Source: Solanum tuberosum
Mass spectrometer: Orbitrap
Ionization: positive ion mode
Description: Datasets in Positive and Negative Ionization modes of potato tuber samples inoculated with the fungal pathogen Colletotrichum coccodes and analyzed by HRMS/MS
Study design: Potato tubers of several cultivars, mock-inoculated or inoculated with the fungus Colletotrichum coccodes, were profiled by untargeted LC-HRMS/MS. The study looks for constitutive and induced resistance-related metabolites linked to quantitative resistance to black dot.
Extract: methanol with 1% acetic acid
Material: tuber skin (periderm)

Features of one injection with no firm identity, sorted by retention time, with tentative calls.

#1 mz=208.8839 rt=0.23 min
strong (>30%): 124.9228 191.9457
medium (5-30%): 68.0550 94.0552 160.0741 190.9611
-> Reads as inorganic or metal-containing ion.

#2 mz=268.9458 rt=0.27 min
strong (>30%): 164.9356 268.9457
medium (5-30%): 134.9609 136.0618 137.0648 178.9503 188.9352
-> Reads as inorganic or metal-containing ion.

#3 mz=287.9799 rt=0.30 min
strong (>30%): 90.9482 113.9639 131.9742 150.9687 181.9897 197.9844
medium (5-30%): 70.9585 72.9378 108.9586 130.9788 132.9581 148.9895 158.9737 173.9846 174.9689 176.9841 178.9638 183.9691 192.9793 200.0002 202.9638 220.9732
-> Reads as inorganic or metal-containing ion.

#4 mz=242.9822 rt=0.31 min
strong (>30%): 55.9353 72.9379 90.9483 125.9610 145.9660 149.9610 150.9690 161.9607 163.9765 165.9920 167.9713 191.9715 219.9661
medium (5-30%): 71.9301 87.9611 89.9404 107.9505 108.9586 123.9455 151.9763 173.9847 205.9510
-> Reads as inorganic or metal-containing ion.

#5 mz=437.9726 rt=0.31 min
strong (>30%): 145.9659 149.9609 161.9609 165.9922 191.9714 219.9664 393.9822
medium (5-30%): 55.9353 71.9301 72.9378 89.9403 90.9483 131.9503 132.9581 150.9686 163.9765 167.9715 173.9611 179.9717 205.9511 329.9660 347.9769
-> Reads as inorganic or metal-containing ion.

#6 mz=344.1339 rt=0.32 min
strong (>30%): 136.0757 [C8H10NO+] 148.0756 [C9H10NO+] 165.0547 [C9H9O3+] 280.1181 [C14H18NO5+ (loss of CH2O2 + H2O)] 308.1126 [C15H18NO6+ (loss of 2 H2O)] 326.1228 [C15H20NO7+ (loss of H2O)]
medium (5-30%): 69.0342 [C4H5O+] 85.0290 [C4H5O2+] 87.0319 97.0287 [C5H5O2+] 107.0493 [C7H7O+] 119.0492 [C8H7O+] 121.0652 [C8H9O+] 123.0441 [C7H7O2+] 127.0390 [C6H7O3+] 144.0652 [C6H10NO3+] 147.0441 [C9H7O2+] 182.0816 [C9H12NO3+] 194.0816 [C10H12NO3+] 260.0914 [C14H14NO4+ (loss of CH8O4)] 262.1075 [C14H16NO4+ (loss of CH6O4)] 344.1341 [C15H22NO8+ precursor]
-> Likely N-Fructosyl tyrosine, O=C(O)C(Cc1ccc(O)cc1)NCC1(O)OC(CO)C(O)C1O or a close isomer (C15H21NO8, [M+H]+). Class: Carboxylic acids and derivatives.
Chance of each structure for C15H21NO8 [M+H]+: N-(1-deoxy-fructopyranos-1-yl)-tyrosine betaine, O=C(O)C(Cc1ccc(O)cc1)NCC1(O)OCC(O)C(O)C1O, p=0.18; N-Fructosyl tyrosine, O=C(O)C(Cc1ccc(O)cc1)NCC1(O)OC(CO)C(O)C1O, p=0.17; O=C(O)C(Cc1ccc(O)cc1)NCC(=O)C(O)C(O)C(O)CO, p=0.03; something else, p=0.62

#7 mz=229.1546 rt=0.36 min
strong (>30%): 229.1544 [C11H21N2O3+ precursor]
medium (5-30%): 70.0659 [C4H8N+ pyrrolinium (proline/pyrrolidine immonium)] 142.0863 [C7H12NO2+ (loss of C4H9NO)]
weak (<5%): 58.0659 [C3H8N+] 60.0817 [C3H10N+ protonated trimethylamine] 66.0445 114.0552 [C5H8NO2+] 124.0757 [C7H10NO+] 170.0802
-> Likely Tmap, CC(C(=O)N1CCCC1C(=O)[O-])[N+](C)(C)C (C11H21N2O3, [M]+). Class: Carboxylic acids and derivatives.
Chance of each structure for C11H20N2O3 [M]+: Tmap, CC(C(=O)N1CCCC1C(=O)[O-])[N+](C)(C)C, p=0.71; something else, p=0.29

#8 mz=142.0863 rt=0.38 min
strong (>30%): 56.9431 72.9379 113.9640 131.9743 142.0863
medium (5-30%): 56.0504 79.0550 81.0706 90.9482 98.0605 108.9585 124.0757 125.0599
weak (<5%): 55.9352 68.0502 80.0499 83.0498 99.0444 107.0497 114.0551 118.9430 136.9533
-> Ion formula C7H12NO2+; adduct and structure open. Much of the strong signal is not assigned to this ion.

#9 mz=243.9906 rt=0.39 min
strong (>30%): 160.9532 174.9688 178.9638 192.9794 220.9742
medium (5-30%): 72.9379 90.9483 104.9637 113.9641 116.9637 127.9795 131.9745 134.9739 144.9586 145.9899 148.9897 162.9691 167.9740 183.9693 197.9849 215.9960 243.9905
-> Reads as inorganic or metal-containing ion.

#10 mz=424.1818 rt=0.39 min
strong (>30%): 167.0703 [C9H11O3+] 177.0547 [C10H9O3+] 209.0810 [C11H13O4+] 227.0914 [C11H15O5+]
medium (5-30%): 85.0290 [C4H5O2+] 121.0649 [C8H9O+] 131.0491 [C9H7O+] 137.0598 [C8H9O2+] 149.0599 [C9H9O2+]
weak (<5%): 91.9628 97.0290 103.0544 [C8H7+] 155.0707 159.0441 211.0962 229.9794
-> Tentatively COc1cc(C(O)C(CO)OC2OC(CO)C(O)C(O)C2O)cc(OC)c1O or a related isomer (C17H26O11, [M+NH4]+).
Chance of each structure for C17H26O11 [M+NH4]+: COc1cc(C(O)C(O)CO)cc(OC)c1OC1OC(CO)C(O)C(O)C1O, p=0.15; COc1cc(C(O)C(CO)OC2OC(CO)C(O)C(O)C2O)cc(OC)c1O, p=0.13; COc1cc(C(OC2OC(CO)C(O)C(O)C2O)C(O)CO)cc(OC)c1O, p=0.12; COc1cc(C(O)C(O)COC2OC(CO)C(O)C(O)C2O)cc(OC)c1O, p=0.03; something else, p=0.57

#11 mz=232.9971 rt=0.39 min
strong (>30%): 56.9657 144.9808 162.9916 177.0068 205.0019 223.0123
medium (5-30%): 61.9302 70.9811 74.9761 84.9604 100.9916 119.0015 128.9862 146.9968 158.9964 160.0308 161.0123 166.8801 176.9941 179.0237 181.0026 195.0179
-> Reads as calcium adduct ion (CaC6H9O7+).

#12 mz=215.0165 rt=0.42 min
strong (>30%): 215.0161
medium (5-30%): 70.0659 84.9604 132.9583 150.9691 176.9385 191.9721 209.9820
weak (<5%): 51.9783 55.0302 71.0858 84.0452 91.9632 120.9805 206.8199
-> Reads as inorganic or metal-containing ion.

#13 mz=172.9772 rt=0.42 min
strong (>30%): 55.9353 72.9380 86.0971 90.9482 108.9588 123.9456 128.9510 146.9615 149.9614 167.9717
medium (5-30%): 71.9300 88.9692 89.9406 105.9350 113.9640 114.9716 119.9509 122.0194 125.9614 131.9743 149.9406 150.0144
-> Reads as inorganic or metal-containing ion.

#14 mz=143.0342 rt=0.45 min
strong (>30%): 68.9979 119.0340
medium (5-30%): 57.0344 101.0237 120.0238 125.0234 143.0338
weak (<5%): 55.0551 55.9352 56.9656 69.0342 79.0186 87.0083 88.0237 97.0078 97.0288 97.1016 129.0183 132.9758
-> Ion formula C6H7O4+; adduct and structure open.

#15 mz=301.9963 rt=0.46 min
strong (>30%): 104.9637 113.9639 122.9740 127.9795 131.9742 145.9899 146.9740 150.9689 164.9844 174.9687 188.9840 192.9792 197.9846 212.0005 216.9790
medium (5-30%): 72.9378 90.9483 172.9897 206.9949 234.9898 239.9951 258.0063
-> Reads as inorganic or metal-containing ion.

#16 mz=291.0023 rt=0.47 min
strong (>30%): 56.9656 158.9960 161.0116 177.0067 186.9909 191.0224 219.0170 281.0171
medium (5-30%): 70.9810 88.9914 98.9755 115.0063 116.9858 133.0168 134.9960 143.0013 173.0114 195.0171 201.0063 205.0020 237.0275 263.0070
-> Reads as calcium adduct ion (CaC8H11O9+).

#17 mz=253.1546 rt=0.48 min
strong (>30%): 72.0815 [C4H10N+ (piece *CCCCN)] 123.0442 [C7H7O2+ (piece *Cc1ccc(O)c(O)c1)] 165.0546 [C9H9O3+ (piece *C(=O)CCc1ccc(O)c(O)c1)] 236.1279 [C13H18NO3+ (loss of NH3)] 253.1544 [C13H21N2O3+ precursor]
weak (<5%): 89.1079 137.0597
-> Likely N-(4-aminobutyl)-3-(3,4-dihydroxyphenyl)propanimidic acid, NCCCCNC(=O)CCc1ccc(O)c(O)c1 (C13H20N2O3, [M+H]+). Class: Phenols.
Chance of each structure for C13H20N2O3 [M+H]+: N-(4-aminobutyl)-3-(3,4-dihydroxyphenyl)propanimidic acid, NCCCCNC(=O)CCc1ccc(O)c(O)c1, p=0.77; something else, p=0.23

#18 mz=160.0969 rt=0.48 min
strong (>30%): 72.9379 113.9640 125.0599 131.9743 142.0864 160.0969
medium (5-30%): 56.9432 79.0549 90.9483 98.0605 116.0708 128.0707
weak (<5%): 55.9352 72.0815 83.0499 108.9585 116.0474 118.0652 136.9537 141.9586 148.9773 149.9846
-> Best ion formula, uncertain: C7H14NO3+. Much of the strong signal is not assigned to this ion.

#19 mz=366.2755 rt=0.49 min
strong (>30%): 100.1126 [C6H14N+] 366.2752 [C20H36N3O3+ precursor]
medium (5-30%): 151.0390 [C8H7O3+]
weak (<5%): 126.1279
-> Likely formula C20H35N3O3 ([M+H]+, ion C20H36N3O3+).
Chance of each structure for C20H35N3O3 [M+H]+: COc1cc(C(=O)N(CCCCN(C)C)CCCCN(C)C)ccc1O (in silico), p=0.20; something else, p=0.80

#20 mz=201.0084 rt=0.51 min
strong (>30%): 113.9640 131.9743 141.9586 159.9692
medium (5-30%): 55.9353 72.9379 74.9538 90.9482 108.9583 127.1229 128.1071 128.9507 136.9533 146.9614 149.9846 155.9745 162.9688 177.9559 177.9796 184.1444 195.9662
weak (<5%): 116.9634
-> Reads as inorganic or metal-containing ion.

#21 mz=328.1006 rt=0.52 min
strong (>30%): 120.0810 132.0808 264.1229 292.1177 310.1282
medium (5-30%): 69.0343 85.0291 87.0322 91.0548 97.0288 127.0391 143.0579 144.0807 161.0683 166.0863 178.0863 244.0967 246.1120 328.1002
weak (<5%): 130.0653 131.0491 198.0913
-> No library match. No formula scored well. Fragments with one fitting formula: 144.0807 C10H10N+, 132.0808 C9H10N+, 127.0391 C6H7O3+, 120.0810 C8H10N+, 97.0288 C5H5O2+, 91.0548 C7H7+, 85.0291 C4H5O2+, 69.0343 C4H5O+. Possible markers: 120.0810 (phenylalanine immonium).

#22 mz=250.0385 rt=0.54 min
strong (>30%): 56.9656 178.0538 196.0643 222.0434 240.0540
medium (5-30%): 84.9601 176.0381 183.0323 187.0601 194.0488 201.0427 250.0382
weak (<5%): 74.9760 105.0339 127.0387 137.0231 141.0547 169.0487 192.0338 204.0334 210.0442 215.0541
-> Reads as calcium adduct ion (CaC10H12NO4+).
